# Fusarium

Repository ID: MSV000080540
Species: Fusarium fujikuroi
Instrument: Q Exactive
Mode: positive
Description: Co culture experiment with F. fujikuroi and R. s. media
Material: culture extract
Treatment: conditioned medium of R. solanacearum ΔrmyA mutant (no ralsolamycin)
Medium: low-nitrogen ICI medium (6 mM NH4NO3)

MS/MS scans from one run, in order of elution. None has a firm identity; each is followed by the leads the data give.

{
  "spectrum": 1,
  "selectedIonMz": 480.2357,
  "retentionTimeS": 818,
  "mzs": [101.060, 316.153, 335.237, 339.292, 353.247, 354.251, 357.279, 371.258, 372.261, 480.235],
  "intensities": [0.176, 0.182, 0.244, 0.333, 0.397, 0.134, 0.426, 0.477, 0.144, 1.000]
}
By mass alone: 101.060 C5H9O2+. No formula scored well. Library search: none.

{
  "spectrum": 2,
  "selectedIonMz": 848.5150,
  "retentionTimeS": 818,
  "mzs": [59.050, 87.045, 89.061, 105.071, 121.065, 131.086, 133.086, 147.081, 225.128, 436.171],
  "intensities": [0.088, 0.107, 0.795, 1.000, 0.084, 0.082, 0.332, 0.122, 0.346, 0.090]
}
C46H74NO13+; most likely C46H70O13 as [M+NH4]+. No structure assigned. (p = 0.72).
Chance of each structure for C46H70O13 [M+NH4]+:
  CC(OCCOCCOCCOCCOCCOCCOCCOCCOCCOCCOCCOCCOc1ccc(C(C)c2ccccc2)cc1)c1ccccc1 (in silico), p=11%
  other, p=89%
Fragment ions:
  m/z 436.171 C32H22NO+
  m/z 225.128 C16H17O+
  m/z 147.081 C10H11O+
  m/z 131.086 C10H11+
  m/z 121.065 C8H9O+
  m/z 105.071 C8H9+
  m/z 87.045 C4H7O2+
  m/z 59.050 C3H7O+

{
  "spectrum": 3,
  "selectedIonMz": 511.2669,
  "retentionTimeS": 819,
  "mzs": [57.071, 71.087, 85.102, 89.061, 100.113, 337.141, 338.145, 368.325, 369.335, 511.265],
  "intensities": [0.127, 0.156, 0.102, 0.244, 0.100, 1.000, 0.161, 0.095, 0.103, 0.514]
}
By mass alone: 100.113 C6H14N+, 89.061 C4H9O2+, 85.102 C6H13+. Often a marker: 89.061 (polyethylene glycol unit); isomers are possible. No formula scored well. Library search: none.

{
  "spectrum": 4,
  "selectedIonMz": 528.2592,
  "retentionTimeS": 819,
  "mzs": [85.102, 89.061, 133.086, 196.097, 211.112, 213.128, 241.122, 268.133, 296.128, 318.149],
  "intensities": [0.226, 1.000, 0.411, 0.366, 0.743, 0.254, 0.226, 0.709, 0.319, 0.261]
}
C29H38NO8+; most likely C29H37NO8 as [M+H]+. No structure assigned. (p = 0.84).
Fragment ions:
  m/z 318.149 C21H20NO2+
  m/z 296.128 C18H18NO3+
  m/z 268.133 C17H18NO2+
  m/z 241.122 C16H17O2+
  m/z 213.128 C15H17O+
  m/z 211.112 C15H15O+
  m/z 196.097 C10H14NO3+
  m/z 85.102 C6H13+

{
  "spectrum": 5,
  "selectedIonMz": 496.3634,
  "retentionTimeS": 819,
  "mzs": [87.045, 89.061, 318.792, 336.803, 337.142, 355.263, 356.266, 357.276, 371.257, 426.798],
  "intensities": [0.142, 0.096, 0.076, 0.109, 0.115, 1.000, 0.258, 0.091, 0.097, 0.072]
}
C28H50NO6+; most likely C28H46O6 as [M+NH4]+. No structure assigned. Some main peaks are unassigned, so the spectrum may be mixed.

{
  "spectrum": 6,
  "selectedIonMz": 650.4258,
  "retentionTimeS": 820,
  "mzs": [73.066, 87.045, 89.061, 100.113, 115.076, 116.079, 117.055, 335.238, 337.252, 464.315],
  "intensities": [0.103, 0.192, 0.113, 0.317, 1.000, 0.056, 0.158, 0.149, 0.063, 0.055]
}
Ranked ion formulas (unconfirmed): C36H60NO9+ (85% of fragment height). Assuming C36H60NO9+: fragment formulas: 335.238 C24H31O+, 117.055 C5H9O3+, 115.076 C6H11O2+, 87.045 C4H7O2+, 73.066 C4H9O+. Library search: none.

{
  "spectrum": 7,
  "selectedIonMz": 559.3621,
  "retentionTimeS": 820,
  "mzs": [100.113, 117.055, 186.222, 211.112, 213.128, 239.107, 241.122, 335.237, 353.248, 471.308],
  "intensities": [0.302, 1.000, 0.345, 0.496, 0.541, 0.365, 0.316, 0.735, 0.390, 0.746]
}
By mass alone: 117.055 C5H9O3+, 100.113 C6H14N+. No formula scored well. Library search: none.

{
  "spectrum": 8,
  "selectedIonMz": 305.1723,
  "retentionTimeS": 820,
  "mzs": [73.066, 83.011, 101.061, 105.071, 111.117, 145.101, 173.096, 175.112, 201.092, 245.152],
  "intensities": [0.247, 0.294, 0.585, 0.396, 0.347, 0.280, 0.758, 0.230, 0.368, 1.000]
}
C16H26NaO4+; most likely C16H26O4 as [M+Na]+. No structure assigned. This ion alone may not settle the call. (p = 0.79).
Fragment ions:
  m/z 245.152 C14H22NaO2+
  m/z 175.112 C12H15O+
  m/z 145.101 C11H13+
  m/z 111.117 C8H15+
  m/z 105.071 C8H9+
  m/z 101.061 C5H9O2+
  m/z 83.011 C2H4NaO2+
  m/z 73.066 C4H9O+

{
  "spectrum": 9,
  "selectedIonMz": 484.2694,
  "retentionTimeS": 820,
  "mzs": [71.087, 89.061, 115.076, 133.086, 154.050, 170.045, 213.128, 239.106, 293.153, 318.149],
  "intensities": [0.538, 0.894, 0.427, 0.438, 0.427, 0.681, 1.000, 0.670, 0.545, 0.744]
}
By mass alone: 133.086 C6H13O3+, 115.076 C6H11O2+, 89.061 C4H9O2+. Often a marker: 133.086 (polyethylene glycol unit), 89.061 (polyethylene glycol unit); isomers are possible. No formula scored well. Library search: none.

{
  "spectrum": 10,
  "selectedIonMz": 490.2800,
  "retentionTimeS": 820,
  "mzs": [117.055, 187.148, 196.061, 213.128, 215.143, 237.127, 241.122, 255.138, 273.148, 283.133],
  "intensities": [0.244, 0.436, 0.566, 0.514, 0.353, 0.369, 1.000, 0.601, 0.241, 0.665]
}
By mass alone: 117.055 C5H9O3+. No formula scored well. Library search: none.

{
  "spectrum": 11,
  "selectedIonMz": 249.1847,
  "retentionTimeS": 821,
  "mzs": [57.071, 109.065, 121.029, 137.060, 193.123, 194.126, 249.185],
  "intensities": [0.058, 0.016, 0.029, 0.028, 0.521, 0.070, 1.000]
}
[M+H]+ of C16H24O2, probably 3',5'-Bis(tert-butyl)-4'-hydroxyacetophenone, CC(=O)c1cc(C(C)(C)C)c(O)c(C(C)(C)C)c1. (p = 0.84).
Chance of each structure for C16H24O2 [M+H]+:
  3',5'-Bis(tert-butyl)-4'-hydroxyacetophenone, CC(=O)c1cc(C(C)(C)C)c(O)c(C(C)(C)C)c1, p=84%
  1-(3,5-dibutyl-4-hydroxyphenyl)ethanone, CCCCc1cc(C(C)=O)cc(CCCC)c1O, p=4%
  other, p=12%
Fragment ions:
  m/z 249.185 precursor
  m/z 193.123 C12H17O2+ (piece *c1cc(C(C)=O)cc(C(C)(C)C)c1O)
  m/z 137.060 C8H9O2+
  m/z 121.029 C7H5O2+
  m/z 57.071 C4H9+ (piece *C(C)(C)C)

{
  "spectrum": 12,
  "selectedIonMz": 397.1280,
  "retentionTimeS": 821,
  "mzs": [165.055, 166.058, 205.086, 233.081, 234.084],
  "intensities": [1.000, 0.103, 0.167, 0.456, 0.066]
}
C22H21O7+; most likely C22H20O7 as [M+H]+. No structure assigned. (p = 0.78).
Chance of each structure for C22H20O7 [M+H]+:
  CC=CC1=CC2=CC(=O)C(C)(OC(=O)c3c(C)cc(O)cc3OC)C(=O)C2=CO1, p=10%
  other, p=90%
Fragment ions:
  m/z 233.081 C13H13O4+
  m/z 205.086 C12H13O3+
  m/z 165.055 C9H9O3+

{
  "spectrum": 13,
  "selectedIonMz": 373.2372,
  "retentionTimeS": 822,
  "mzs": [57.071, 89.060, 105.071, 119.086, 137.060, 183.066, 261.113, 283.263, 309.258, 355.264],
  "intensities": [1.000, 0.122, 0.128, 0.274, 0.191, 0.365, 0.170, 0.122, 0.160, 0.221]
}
Tentative composition C23H33O4+. This ion alone may not settle the call. (p = 0.64).
Fragment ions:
  m/z 261.113 C15H17O4+
  m/z 183.066 C9H11O4+
  m/z 137.060 C8H9O2+
  m/z 119.086 C9H11+
  m/z 105.071 C8H9+
  m/z 57.071 C4H9+

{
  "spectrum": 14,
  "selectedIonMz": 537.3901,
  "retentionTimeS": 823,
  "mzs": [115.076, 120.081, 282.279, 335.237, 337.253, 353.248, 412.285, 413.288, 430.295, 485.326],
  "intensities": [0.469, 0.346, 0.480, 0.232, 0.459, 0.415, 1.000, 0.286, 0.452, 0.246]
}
Tentative composition C30H53N2O6+. This ion alone may not settle the call. (p = 0.65).
Fragment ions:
  m/z 412.285 C23H40O6+•
  m/z 282.279 C18H36NO+
  m/z 120.081 C8H10N+
  m/z 115.076 C6H11O2+

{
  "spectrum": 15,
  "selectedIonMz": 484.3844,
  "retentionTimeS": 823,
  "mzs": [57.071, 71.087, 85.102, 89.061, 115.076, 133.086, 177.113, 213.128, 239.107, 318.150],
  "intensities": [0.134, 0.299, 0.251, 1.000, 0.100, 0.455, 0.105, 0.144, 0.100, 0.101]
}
Tentatively CCCCCCCCCCOCCOCCOCCOCCOCCOCCOCCO or a related isomer (C24H50O8, [M+NH4]+). (p = 0.51).
Chance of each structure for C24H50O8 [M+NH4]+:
  CCCCCCCCCCOCCOCCOCCOCCOCCOCCOCCO, p=41%
  other, p=59%
Fragment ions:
  m/z 213.128 C15H17O+
  m/z 177.113 C8H17O4+
  m/z 133.086 C6H13O3+
  m/z 115.076 C6H11O2+
  m/z 89.061 C4H9O2+
  m/z 85.102 C6H13+
  m/z 71.087 C5H11+
  m/z 57.071 C4H9+

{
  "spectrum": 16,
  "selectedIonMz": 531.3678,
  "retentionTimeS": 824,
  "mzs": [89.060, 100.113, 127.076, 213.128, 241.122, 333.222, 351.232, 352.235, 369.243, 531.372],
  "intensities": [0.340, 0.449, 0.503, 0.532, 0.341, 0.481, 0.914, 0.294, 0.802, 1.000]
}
By mass alone: 127.076 C7H11O2+, 100.113 C6H14N+, 89.060 C4H9O2+. Often a marker: 89.060 (polyethylene glycol unit); isomers are possible. No formula scored well. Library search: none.

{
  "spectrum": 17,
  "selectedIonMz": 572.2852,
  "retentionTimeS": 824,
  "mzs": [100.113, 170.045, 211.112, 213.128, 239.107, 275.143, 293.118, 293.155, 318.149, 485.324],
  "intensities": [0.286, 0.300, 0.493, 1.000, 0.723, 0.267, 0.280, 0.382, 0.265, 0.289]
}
Tentative composition C31H42NO9+. (p = 0.79).
Fragment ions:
  m/z 318.149 C21H20NO2+
  m/z 293.155 C20H21O2+
  m/z 293.118 C19H17O3+
  m/z 239.107 C16H15O2+
  m/z 213.128 C15H17O+
  m/z 211.112 C15H15O+
  m/z 170.045 C7H8NO4+
  m/z 100.113 C6H14N+

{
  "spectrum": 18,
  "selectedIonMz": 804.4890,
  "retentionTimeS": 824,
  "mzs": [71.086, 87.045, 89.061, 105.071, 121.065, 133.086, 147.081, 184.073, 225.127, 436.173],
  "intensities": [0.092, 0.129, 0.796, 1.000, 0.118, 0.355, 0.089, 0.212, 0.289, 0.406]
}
Tentative composition C44H70NO12+. (p = 0.76).
Fragment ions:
  m/z 436.173 C32H22NO+
  m/z 225.127 C16H17O+
  m/z 184.073 C9H12O4+•
  m/z 147.081 C10H11O+
  m/z 121.065 C8H9O+
  m/z 105.071 C8H9+
  m/z 87.045 C4H7O2+
  m/z 71.086 C5H11+

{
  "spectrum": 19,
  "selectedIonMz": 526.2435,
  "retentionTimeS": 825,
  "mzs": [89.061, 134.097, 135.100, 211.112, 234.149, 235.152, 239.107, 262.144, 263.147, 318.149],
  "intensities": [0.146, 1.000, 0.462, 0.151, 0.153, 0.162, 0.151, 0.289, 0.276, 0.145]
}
By mass alone: 134.097 C9H12N+, 89.061 C4H9O2+. Ranked ion formulas (unconfirmed): C21H40N3O10S+ (100% of fragment height). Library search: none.

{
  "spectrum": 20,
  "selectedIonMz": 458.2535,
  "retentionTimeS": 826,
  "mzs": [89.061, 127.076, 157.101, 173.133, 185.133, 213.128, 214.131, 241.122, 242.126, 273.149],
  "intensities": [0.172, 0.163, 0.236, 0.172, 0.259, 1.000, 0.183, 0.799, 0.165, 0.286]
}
Tentative composition C26H36NO6+. (p = 0.65).
Fragment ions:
  m/z 273.149 C17H21O3+
  m/z 241.122 C16H17O2+
  m/z 213.128 C15H17O+
  m/z 185.133 C14H17+
  m/z 173.133 C13H17+
  m/z 157.101 C12H13+
  m/z 127.076 C7H11O2+

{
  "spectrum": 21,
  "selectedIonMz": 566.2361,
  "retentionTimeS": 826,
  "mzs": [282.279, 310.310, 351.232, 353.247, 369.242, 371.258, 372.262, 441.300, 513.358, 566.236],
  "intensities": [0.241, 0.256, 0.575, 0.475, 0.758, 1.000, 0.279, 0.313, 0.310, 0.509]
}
No formula scored well. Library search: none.

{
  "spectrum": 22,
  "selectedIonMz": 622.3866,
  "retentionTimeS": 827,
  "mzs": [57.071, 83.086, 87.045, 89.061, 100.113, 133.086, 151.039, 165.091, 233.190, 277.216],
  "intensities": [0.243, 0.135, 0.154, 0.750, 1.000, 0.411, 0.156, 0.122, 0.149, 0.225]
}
By mass alone: 133.086 C6H13O3+, 100.113 C6H14N+, 89.061 C4H9O2+, 87.045 C4H7O2+, 83.086 C6H11+. Often a marker: 133.086 (polyethylene glycol unit), 89.061 (polyethylene glycol unit); isomers are possible. No formula scored well. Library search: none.

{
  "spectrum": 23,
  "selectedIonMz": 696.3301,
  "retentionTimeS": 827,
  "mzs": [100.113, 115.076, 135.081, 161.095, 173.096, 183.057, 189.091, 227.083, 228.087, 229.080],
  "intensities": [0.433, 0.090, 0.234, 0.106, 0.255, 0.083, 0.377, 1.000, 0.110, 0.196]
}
Tentative composition C39H51ClNO8+. This spectrum alone may not be enough to confirm it. (p = 0.53).
Fragment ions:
  m/z 227.083 C12H16ClO2+
  m/z 189.091 C12H13O2+
  m/z 183.057 C10H12ClO+
  m/z 173.096 C12H13O+
  m/z 135.081 C9H11O+
  m/z 115.076 C6H11O2+

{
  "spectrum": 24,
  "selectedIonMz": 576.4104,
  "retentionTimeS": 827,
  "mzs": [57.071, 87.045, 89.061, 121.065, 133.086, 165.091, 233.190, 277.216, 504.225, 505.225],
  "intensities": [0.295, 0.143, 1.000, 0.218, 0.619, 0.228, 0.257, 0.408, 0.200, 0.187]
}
[M+NH4]+ of C30H54O9; best candidate, uncertain: Anapoe-X-114, CC(C)(C)CC(C)(C)c1ccc(OCCOCCOCCOCCOCCOCCOCCOCCO)cc1. (p = 0.69).
Chance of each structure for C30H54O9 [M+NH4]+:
  Anapoe-X-114, CC(C)(C)CC(C)(C)c1ccc(OCCOCCOCCOCCOCCOCCOCCOCCO)cc1, p=69%
  other, p=31%
Fragment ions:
  m/z 277.216 C18H29O2+
  m/z 233.190 C16H25O+
  m/z 165.091 C10H13O2+
  m/z 133.086 C6H13O3+
  m/z 121.065 C8H9O+
  m/z 89.061 C4H9O2+
  m/z 87.045 C4H7O2+
  m/z 57.071 C4H9+

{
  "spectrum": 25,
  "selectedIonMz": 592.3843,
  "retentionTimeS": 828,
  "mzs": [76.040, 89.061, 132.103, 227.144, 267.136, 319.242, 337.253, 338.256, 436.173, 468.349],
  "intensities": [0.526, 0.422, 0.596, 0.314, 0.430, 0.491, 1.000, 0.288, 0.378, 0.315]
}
Tentative composition C33H54NO8+. (p = 0.65).
Fragment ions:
  m/z 468.349 C30H46NO3+
  m/z 337.253 C24H33O+
  m/z 319.242 C24H31+
  m/z 227.144 C16H19O+
  m/z 132.103 C6H14NO2+
  m/z 76.040 C2H6NO2+

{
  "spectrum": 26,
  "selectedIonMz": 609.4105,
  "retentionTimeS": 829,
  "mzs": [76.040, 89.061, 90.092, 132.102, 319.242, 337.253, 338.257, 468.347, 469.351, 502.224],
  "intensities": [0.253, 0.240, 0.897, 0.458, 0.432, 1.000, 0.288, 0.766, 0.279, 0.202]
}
The ion is C33H57N2O8+. (p = 0.97).
Fragment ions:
  m/z 468.347 C30H46NO3+
  m/z 319.242 C24H31+
  m/z 132.102 C6H14NO2+
  m/z 90.092 C4H12NO+
  m/z 76.040 C2H6NO2+

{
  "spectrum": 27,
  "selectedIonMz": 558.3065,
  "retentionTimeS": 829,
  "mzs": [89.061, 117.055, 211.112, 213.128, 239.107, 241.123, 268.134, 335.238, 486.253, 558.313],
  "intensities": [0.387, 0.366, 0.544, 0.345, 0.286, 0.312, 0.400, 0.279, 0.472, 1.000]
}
By mass alone: 117.055 C5H9O3+, 89.061 C4H9O2+. Often a marker: 89.061 (polyethylene glycol unit); isomers are possible. No formula scored well. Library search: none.

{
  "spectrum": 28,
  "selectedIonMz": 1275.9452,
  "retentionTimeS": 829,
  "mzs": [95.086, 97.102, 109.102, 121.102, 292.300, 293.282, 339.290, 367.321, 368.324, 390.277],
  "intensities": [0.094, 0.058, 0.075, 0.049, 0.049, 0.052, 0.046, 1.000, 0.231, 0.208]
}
By mass alone: 109.102 C8H13+, 97.102 C7H13+, 95.086 C7H11+. No formula scored well. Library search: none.

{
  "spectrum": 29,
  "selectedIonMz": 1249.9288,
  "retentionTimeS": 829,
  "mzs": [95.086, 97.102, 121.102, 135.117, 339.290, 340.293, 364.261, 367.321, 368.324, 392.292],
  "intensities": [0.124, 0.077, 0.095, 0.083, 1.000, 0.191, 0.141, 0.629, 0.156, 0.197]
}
By mass alone: 135.117 C10H15+, 121.102 C9H13+, 97.102 C7H13+, 95.086 C7H11+. No formula scored well. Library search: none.

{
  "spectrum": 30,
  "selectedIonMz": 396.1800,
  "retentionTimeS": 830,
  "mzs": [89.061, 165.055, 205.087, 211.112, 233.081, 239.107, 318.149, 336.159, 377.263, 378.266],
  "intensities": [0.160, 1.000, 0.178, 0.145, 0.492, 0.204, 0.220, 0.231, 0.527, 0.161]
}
Tentative composition C23H26NO5+. (p = 0.82).
Fragment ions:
  m/z 336.159 C21H22NO3+
  m/z 318.149 C21H20NO2+
  m/z 239.107 C16H15O2+
  m/z 233.081 C13H13O4+
  m/z 211.112 C15H15O+
  m/z 205.087 C12H13O3+
  m/z 165.055 C9H9O3+
